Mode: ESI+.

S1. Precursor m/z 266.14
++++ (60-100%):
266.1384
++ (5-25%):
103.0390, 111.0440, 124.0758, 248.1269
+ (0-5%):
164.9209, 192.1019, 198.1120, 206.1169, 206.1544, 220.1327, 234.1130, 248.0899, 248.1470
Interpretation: Low-mass fragments fit 124.0758 C7H10NO+, 111.0440 C6H7O2+, 103.0390 C4H7O3+. Observed at 0.7 min.

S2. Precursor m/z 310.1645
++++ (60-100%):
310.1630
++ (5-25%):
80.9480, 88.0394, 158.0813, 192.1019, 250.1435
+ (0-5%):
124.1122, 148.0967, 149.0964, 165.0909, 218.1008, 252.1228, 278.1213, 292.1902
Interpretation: Low-mass fragments fit 158.0813 C7H12NO3+, 149.0964 C10H13O+, 148.0967 C6H14NO3+, 124.1122 C8H14N+, 88.0394 C3H6NO2+. Observed at 0.7 min.

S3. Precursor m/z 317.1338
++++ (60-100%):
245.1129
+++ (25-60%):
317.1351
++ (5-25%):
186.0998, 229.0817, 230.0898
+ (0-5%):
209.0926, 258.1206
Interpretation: Not annotated. Observed at 1.0 min.

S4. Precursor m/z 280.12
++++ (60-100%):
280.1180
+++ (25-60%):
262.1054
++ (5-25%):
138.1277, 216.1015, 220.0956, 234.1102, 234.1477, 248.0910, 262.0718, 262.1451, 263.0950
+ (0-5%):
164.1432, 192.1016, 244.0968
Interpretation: Low-mass fragments fit 164.1432 C11H18N+, 138.1277 C9H16N+. Observed at 2.2 min.

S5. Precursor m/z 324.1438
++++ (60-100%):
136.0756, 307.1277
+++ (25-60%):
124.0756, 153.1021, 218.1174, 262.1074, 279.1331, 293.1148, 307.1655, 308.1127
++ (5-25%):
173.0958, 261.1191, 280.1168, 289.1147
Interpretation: Low-mass fragments fit 153.1021 C8H13N2O+, 136.0756 C8H10NO+, 124.0756 C7H10NO+. Observed at 2.9 min.

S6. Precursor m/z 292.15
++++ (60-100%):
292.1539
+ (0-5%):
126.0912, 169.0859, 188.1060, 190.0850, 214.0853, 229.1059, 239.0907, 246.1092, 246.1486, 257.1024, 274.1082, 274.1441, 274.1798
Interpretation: Low-mass fragments fit 126.0912 C7H12NO+. Observed at 3.5 min.

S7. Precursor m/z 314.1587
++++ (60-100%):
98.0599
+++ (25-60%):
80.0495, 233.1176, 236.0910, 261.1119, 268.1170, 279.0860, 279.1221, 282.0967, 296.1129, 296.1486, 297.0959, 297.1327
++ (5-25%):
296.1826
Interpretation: Low-mass fragments fit 98.0599 C5H8NO+, 80.0495 C5H6N+. Observed at 3.7 min.

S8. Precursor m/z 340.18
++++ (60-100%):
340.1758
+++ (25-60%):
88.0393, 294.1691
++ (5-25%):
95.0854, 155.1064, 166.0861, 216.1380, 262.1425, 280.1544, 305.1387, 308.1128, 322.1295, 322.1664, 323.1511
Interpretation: Likely calcium adduct ion: CaC16H30NO4+. (p = 0.52). Observed at 4.4 min.

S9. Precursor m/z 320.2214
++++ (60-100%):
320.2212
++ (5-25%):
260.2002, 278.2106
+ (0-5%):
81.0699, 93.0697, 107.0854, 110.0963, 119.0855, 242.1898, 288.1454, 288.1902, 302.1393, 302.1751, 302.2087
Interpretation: Low-mass fragments fit 119.0855 C9H11+, 110.0963 C7H12N+, 107.0854 C8H11+, 93.0697 C7H9+, 81.0699 C6H9+. Observed at 4.6 min.

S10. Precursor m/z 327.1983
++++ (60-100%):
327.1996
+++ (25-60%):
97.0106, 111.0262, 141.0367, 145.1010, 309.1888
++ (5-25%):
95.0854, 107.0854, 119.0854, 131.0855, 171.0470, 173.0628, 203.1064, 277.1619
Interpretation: Low-mass fragments fit 119.0854 C9H11+, 107.0854 C8H11+, 95.0854 C7H11+. Observed at 5.3 min.

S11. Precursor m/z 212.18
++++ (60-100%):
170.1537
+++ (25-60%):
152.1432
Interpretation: No confident match or formula. Observed at 5.5 min.

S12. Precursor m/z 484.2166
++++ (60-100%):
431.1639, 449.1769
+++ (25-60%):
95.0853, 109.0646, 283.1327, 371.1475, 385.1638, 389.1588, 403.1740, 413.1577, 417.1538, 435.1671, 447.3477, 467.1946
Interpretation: Low-mass fragments fit 109.0646 C7H9O+, 95.0853 C7H11+. Observed at 6.0 min.

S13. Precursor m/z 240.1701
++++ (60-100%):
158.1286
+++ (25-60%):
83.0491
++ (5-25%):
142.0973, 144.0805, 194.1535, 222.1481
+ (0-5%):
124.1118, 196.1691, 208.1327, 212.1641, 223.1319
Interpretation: Low-mass fragments fit 158.1286 C7H16N3O+, 142.0973 C6H12N3O+, 83.0491 C5H7O+. Observed at 6.2 min.

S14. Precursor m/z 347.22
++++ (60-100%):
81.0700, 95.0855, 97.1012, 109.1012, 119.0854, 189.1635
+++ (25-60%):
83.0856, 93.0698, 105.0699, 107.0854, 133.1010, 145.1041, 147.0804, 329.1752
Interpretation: Low-mass fragments fit 119.0854 C9H11+, 109.1012 C8H13+, 107.0854 C8H11+, 105.0699 C8H9+, 97.1012 C7H13+, 95.0855 C7H11+, 93.0698 C7H9+, 83.0856 C6H11+, 81.0700 C6H9+. Observed at 6.4 min.

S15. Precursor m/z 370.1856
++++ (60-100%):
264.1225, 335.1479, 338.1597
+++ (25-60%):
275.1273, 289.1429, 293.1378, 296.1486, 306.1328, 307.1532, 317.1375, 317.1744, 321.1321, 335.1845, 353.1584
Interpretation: Not annotated. Observed at 6.8 min.

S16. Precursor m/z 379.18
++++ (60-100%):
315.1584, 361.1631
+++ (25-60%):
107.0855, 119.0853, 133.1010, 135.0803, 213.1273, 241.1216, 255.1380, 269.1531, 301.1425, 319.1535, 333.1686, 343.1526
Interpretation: Likely calcium adduct ion: CaC16H34NO4Cl+. (p = 0.55). Observed at 6.8 min.

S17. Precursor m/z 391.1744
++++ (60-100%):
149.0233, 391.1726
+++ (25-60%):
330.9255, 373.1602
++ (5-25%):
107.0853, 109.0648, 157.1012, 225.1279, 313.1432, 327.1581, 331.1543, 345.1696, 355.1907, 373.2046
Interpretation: Low-mass fragments fit 157.1012 C12H13+, 109.0648 C7H9O+, 107.0853 C8H11+. Observed at 7.1 min.

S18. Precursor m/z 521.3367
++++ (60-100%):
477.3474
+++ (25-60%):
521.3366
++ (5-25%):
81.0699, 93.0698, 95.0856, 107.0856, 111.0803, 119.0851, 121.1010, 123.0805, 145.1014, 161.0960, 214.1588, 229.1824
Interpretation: Low-mass fragments fit 123.0805 C8H11O+, 121.1010 C9H13+, 119.0851 C9H11+, 111.0803 C7H11O+, 107.0856 C8H11+, 95.0856 C7H11+, 93.0698 C7H9+, 81.0699 C6H9+. Observed at 7.4 min.

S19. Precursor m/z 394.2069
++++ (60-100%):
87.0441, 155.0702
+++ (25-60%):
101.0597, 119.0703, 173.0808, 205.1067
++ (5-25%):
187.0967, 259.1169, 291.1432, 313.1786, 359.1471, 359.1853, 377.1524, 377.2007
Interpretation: Low-mass fragments fit 155.0702 C8H11O3+, 119.0703 C5H11O3+, 101.0597 C5H9O2+, 87.0441 C4H7O2+. Observed at 7.5 min.

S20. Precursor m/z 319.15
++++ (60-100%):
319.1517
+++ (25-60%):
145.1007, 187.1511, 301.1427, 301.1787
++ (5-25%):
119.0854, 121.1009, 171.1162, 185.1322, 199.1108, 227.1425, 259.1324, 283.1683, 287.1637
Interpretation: Low-mass fragments fit 121.1009 C9H13+, 119.0854 C9H11+. Observed at 8.3 min.

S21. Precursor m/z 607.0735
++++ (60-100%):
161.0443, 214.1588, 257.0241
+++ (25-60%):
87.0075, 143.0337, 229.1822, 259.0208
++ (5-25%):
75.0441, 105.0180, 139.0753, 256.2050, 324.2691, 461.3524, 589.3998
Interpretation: Low-mass fragments fit 161.0443 C6H9O5+, 105.0180 C3H5O4+, 87.0075 C3H3O3+, 75.0441 C3H7O2+. Observed at 8.4 min.

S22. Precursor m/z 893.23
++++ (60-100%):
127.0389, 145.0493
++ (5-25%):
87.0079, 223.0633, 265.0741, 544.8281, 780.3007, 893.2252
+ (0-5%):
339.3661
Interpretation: Low-mass fragments fit 145.0493 C6H9O4+, 127.0389 C6H7O3+, 87.0079 C3H3O3+. Observed at 8.5 min.

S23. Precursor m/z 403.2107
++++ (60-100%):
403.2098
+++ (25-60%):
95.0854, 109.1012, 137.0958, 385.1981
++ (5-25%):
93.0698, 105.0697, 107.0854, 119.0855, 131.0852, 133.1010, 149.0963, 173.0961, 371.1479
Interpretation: Low-mass fragments fit 149.0963 C10H13O+, 137.0958 C9H13O+, 131.0852 C10H11+, 119.0855 C9H11+, 109.1012 C8H13+, 107.0854 C8H11+, 105.0697 C8H9+, 95.0854 C7H11+, 93.0698 C7H9+. Observed at 8.8 min.

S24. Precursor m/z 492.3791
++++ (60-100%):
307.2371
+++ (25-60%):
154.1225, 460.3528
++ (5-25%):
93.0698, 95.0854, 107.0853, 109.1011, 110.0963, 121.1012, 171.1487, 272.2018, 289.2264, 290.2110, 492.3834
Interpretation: Low-mass fragments fit 154.1225 C9H16NO+, 121.1012 C9H13+, 110.0963 C7H12N+, 109.1011 C8H13+, 107.0853 C8H11+, 95.0854 C7H11+, 93.0698 C7H9+. Observed at 9.0 min.

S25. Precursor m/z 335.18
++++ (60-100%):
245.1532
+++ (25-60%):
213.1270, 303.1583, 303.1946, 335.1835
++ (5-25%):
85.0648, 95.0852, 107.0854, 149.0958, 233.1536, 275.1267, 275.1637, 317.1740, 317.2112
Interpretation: Likely calcium adduct ion: CaC14H33NO3S+. (p = 0.54). Observed at 9.2 min.

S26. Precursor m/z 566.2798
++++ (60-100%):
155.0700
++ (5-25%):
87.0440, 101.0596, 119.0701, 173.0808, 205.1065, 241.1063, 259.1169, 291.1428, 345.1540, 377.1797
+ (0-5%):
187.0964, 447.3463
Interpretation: Low-mass fragments fit 155.0700 C8H11O3+, 119.0701 C5H11O3+, 101.0596 C5H9O2+, 87.0440 C4H7O2+. Observed at 9.3 min.

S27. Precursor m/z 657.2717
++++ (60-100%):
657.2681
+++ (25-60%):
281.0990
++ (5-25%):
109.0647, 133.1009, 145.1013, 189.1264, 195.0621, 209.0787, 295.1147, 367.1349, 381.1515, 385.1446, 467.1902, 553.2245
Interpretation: Low-mass fragments fit 109.0647 C7H9O+. Observed at 9.7 min.

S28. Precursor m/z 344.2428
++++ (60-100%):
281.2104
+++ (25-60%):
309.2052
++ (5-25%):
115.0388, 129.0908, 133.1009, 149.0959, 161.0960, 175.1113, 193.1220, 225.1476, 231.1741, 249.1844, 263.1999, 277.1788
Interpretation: Low-mass fragments fit 129.0908 C7H13O2+, 115.0388 C5H7O3+. Observed at 9.7 min.

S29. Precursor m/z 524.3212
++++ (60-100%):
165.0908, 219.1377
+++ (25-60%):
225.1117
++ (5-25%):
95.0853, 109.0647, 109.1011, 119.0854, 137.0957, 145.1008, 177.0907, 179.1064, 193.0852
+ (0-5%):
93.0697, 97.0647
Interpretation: Low-mass fragments fit 137.0957 C9H13O+, 119.0854 C9H11+, 109.1011 C8H13+, 109.0647 C7H9O+, 95.0853 C7H11+. Observed at 9.9 min.
